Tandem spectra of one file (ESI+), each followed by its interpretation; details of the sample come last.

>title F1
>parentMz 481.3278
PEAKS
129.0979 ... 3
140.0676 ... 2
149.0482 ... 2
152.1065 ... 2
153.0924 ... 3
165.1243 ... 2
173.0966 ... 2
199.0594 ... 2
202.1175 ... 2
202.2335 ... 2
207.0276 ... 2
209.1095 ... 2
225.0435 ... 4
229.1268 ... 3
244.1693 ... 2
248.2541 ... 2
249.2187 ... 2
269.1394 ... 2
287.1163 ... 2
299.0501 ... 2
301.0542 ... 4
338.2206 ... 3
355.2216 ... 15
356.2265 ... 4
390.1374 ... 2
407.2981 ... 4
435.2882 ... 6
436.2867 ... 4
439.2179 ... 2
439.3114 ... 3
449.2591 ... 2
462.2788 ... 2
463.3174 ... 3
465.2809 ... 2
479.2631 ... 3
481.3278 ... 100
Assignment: Neutral losses: H2O to 463.3174, C2H6O to 435.2882. Low-mass fragments fit 153.0924 C9H13O2+. It comes off at 433 s.

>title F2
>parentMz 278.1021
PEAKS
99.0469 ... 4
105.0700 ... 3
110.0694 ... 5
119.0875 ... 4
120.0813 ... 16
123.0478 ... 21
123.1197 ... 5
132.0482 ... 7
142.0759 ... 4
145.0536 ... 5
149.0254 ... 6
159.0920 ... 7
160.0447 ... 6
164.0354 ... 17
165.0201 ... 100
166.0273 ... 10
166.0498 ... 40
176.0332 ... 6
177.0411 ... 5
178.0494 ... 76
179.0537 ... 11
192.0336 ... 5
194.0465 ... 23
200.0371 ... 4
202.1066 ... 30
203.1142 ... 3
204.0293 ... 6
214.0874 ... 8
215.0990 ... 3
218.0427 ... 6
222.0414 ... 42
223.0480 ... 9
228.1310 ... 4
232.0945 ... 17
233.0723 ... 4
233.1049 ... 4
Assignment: The ion is C14H16NO5+. It comes off at 186 s.
Annotated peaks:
120.0813: C8H10N+
164.0354: C8H6NO3+
166.0273: C8H6O4+•
166.0498: C8H8NO3+
178.0494: C9H8NO3+
194.0465: C9H8NO4+
204.0293: C10H6NO4+
214.0874: C13H12NO2+
222.0414: C10H8NO5+

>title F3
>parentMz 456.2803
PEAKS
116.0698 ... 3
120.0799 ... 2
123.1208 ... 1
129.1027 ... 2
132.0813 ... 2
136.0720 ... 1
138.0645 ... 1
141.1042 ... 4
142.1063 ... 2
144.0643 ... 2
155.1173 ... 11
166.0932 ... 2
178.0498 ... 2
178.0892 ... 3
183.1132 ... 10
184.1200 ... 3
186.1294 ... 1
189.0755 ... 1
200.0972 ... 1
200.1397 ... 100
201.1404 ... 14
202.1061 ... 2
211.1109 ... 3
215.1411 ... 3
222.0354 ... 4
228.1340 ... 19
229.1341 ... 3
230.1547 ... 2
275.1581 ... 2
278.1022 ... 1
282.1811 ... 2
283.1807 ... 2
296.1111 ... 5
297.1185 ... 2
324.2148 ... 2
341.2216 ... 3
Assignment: Likely formula C21H37N5O6 ([M+H]+, ion C21H38N5O6+). A better scan would help confirm this. It comes off at 186 s.
Annotated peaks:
183.1132: C9H15N2O2+
200.1397: C9H18N3O2+
228.1340: C10H18N3O3+

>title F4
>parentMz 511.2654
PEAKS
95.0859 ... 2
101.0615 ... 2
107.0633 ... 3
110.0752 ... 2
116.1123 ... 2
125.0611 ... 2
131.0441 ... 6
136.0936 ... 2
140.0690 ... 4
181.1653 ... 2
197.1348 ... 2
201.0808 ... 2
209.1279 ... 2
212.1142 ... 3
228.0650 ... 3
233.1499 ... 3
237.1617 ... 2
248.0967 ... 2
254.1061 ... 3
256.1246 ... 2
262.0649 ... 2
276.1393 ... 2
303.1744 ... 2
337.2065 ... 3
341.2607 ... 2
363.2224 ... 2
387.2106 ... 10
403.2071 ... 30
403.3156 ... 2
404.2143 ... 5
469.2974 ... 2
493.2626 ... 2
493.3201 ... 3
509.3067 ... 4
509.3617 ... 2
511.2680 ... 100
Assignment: Low-mass fragments fit 125.0611 C7H9O2+, 95.0859 C7H11+. It comes off at 285 s.

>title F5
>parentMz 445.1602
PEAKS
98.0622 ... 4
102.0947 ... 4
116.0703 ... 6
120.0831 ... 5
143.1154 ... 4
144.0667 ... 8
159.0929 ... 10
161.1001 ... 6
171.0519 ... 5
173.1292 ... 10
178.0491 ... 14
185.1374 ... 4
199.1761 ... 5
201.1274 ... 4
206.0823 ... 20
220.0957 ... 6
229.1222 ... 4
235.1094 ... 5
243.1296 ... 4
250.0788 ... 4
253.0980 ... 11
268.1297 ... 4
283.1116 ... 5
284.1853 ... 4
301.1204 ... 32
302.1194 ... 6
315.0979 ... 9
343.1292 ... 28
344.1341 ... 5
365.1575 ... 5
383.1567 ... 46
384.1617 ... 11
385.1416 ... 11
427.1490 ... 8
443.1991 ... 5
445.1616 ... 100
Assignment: Tentative composition C22H25N2O8+. It comes off at 159 s.
Annotated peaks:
116.0703: C5H10NO2+
144.0667: C6H10NO3+
159.0929: C10H11N2+
173.1292: C8H17N2O2+
201.1274: C14H17O+
206.0823: C11H12NO3+
229.1222: C15H17O2+
235.1094: C12H15N2O3+
253.0980: C15H13N2O2+
283.1116: C21H15O+
301.1204: C16H17N2O4+
302.1194: C20H16NO2+
315.0979: C16H15N2O5+
343.1292: C18H19N2O5+
385.1416: C20H21N2O6+
427.1490: C22H23N2O7+
445.1616: precursor

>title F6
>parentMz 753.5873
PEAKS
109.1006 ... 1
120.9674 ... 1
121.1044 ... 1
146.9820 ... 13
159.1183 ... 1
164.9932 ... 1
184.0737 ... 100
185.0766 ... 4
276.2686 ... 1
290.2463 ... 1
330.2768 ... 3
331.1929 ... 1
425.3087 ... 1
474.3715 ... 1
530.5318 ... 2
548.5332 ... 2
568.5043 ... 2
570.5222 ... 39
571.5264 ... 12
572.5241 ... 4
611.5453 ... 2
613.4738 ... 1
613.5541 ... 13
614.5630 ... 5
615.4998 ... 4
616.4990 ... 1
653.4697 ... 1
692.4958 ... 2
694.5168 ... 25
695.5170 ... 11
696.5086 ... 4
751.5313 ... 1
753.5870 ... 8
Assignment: Tentative composition C41H83N2NaO6P+. Class: Sphingolipids. It comes off at 494 s.
Annotated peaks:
146.9820: C2H5NaO4P+
694.5168: C38H74NNaO6P+
695.5170: C37H73N2NaO6P+
753.5870: precursor

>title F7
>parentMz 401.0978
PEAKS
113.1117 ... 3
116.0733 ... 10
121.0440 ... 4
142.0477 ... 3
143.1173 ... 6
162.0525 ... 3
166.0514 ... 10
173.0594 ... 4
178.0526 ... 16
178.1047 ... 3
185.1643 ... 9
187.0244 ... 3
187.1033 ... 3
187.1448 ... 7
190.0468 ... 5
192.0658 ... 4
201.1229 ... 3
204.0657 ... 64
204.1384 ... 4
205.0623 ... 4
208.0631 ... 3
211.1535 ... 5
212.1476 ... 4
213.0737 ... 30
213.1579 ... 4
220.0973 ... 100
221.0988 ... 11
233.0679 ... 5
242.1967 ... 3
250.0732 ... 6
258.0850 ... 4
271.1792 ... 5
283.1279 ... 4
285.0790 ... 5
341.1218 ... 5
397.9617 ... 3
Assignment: Tentative formulas, best first: C20H21N2O3S2+, score 0.47. It comes off at 155 s.

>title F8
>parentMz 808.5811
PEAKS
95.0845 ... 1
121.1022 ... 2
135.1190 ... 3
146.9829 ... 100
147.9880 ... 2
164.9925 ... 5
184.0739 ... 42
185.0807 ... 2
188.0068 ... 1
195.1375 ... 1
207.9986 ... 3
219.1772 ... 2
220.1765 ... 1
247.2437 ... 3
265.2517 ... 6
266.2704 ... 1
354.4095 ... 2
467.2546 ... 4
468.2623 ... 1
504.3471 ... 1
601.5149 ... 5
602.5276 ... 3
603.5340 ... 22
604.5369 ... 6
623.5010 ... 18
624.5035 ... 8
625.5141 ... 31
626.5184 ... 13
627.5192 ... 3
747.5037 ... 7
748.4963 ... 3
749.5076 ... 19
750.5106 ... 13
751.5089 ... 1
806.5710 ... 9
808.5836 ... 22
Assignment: Tentative composition C46H83NO8P+. It comes off at 545 s.
Annotated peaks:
184.0739: C5H15NO4P+
265.2517: C18H33O+
603.5340: C39H71O4+
623.5010: C34H72O7P+
750.5106: C42H73NO8P+
808.5836: precursor

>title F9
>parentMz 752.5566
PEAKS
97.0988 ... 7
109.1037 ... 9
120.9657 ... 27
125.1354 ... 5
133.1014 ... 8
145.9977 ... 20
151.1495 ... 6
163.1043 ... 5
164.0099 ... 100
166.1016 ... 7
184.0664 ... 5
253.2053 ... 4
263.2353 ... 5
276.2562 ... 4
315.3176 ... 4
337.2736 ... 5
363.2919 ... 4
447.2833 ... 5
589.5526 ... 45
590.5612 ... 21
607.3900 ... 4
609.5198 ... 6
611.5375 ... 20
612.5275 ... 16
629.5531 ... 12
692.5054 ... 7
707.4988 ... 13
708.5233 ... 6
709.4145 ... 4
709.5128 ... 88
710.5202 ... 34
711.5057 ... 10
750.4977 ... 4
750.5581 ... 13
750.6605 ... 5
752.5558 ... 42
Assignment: Tentatively the lipid PE O-36:2 (C41H80NO7P, [M+Na]+). It comes off at 590 s.
Annotated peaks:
133.1014: C10H13+
145.9977: C2H6NNaO3P+
151.1495: C11H19+
164.0099: C2H8NNaO4P+
263.2353: C16H32NaO+
363.2919: C23H39O3+
447.2833: C21H45NaO6P+
611.5375: C39H72NaO3+
692.5054: C38H72NNaO6P+
707.4988: C39H73NaO7P+
709.5128: C39H75NaO7P+
752.5558: precursor

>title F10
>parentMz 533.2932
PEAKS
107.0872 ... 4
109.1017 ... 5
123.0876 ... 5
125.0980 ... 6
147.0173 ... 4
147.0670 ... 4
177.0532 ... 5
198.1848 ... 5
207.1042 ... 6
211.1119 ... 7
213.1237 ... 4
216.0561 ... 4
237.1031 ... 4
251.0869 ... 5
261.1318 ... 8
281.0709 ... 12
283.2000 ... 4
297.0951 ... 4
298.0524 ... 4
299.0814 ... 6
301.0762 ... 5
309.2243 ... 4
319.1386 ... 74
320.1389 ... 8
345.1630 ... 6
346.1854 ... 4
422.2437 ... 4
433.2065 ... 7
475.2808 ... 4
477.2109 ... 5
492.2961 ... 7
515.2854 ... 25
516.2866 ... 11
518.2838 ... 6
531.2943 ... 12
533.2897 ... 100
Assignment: Neutral losses: H2O to 515.2854. Low-mass fragments fit 109.1017 C8H13+. It comes off at 243 s.

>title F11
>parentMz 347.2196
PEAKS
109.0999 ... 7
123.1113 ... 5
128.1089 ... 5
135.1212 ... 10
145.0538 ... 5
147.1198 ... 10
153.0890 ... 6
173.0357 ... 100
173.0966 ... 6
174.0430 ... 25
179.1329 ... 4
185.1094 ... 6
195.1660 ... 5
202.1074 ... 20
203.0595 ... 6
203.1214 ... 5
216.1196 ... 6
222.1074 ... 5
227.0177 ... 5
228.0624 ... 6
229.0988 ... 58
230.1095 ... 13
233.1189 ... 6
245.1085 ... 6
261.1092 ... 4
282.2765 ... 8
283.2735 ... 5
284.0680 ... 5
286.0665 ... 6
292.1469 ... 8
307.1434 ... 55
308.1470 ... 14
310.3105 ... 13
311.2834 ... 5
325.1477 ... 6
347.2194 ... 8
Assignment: Tentative composition C19H32NaO4+. This ion alone may not settle the call. Much of the strong signal is not assigned to this ion. It comes off at 366 s.

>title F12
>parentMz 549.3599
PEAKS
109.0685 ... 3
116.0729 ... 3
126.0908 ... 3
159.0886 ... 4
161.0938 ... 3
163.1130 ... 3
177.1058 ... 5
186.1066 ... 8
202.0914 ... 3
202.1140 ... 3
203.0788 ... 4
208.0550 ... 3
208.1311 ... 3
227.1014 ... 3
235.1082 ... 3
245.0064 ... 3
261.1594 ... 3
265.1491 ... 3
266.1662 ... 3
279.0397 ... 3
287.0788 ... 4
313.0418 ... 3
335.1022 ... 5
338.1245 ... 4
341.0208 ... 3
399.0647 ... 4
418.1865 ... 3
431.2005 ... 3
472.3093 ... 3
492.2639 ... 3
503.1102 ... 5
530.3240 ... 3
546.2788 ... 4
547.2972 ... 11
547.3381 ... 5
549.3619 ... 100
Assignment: Low-mass fragments fit 163.1130 C11H15O+. It comes off at 241 s.

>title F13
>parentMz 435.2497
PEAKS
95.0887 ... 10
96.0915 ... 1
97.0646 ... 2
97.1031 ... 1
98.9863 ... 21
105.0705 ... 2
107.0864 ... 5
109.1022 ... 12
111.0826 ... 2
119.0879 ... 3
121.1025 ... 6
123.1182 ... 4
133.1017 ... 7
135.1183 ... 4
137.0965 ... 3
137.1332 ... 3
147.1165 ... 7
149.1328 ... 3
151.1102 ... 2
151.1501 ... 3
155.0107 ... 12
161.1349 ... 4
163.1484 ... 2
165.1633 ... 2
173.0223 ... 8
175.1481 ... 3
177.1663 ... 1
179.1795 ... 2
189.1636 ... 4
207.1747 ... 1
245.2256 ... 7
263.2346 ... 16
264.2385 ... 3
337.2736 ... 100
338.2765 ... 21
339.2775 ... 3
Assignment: Tentatively the lipid LPA 18:2 (C21H39O7P, [M+H]+). It comes off at 360 s.
Annotated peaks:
107.0864: C8H11+
109.1022: C8H13+
121.1025: C9H13+
133.1017: C10H13+
135.1183: C10H15+
147.1165: C11H15+
155.0107: C3H8O5P+
173.0223: C3H10O6P+
245.2256: C18H29+
337.2736: C21H37O3+

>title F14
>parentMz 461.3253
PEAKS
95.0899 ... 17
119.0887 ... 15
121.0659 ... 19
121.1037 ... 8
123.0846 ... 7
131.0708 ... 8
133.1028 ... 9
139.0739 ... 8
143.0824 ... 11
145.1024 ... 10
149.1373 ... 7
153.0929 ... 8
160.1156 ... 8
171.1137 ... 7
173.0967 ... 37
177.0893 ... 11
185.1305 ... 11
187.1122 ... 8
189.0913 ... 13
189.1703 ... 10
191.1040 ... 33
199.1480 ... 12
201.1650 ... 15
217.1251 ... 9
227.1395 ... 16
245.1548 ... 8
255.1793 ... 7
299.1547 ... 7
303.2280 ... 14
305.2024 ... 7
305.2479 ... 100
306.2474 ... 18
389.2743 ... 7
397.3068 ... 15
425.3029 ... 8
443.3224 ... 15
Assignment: Tentative composition C28H45O5+. This ion alone may not settle the call. It comes off at 395 s.
Annotated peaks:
121.0659: C8H9O+
131.0708: C6H11O3+
145.1024: C11H13+
173.0967: C12H13O+
187.1122: C13H15O+
189.0913: C12H13O2+
199.1480: C15H19+
201.1650: C15H21+
245.1548: C16H21O2+
305.2479: C20H33O2+

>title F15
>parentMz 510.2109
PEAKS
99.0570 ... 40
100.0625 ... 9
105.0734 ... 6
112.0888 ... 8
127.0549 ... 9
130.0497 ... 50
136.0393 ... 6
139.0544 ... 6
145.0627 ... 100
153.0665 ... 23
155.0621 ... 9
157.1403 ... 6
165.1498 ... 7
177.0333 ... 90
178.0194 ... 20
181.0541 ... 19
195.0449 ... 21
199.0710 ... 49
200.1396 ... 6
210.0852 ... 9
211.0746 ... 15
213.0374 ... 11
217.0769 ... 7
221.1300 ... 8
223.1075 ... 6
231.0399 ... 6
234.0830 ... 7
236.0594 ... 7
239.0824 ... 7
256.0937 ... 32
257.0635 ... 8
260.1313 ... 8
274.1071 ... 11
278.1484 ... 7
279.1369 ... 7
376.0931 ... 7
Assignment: Low-mass fragments fit 130.0497 C5H8NO3+, 127.0549 C10H7+. It comes off at 135 s.

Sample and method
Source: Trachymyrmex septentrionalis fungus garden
MS platform: maXis
Run details: method: C18 reversed phase, ESI positive, maXis Q-TOF; extract: dichloromethane:methanol 2:1; material: fungus garden
Dataset: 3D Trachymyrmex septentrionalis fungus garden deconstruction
